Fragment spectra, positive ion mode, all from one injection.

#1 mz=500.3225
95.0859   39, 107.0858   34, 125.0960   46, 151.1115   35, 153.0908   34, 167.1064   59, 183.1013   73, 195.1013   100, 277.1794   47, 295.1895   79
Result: Ion C26H46NO8+, likely [M+NH4]+ of C26H42O8; structure open. This scan alone may not settle the call. Elutes at 291 s.
Assigned peaks: 95.0859 = C7H11+; 107.0858 = C8H11+; 151.1115 = C10H15O+; 167.1064 = C10H15O2+; 183.1013 = C10H15O3+; 195.1013 = C11H15O3+; 277.1794 = C17H25O3+; 295.1895 = C17H27O4+

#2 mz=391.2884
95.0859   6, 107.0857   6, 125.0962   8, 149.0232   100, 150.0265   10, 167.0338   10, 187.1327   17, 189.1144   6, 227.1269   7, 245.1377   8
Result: By mass alone: 107.0857 C8H11+, 95.0859 C7H11+. No formula scored well. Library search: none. Elutes at 291 s.

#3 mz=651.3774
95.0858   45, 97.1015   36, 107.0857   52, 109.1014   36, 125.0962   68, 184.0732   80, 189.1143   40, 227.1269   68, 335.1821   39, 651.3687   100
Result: By mass alone: 109.1014 C8H13+, 107.0857 C8H11+, 97.1015 C7H13+, 95.0858 C7H11+. No formula scored well. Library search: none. Elutes at 291 s.

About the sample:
Listed for the study as a whole: Homo sapiens, environmental samples
Acquired on: Orbitrap (Q-Exactive)
Study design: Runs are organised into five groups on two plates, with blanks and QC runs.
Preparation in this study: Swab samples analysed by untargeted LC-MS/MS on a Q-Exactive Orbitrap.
Material: swab
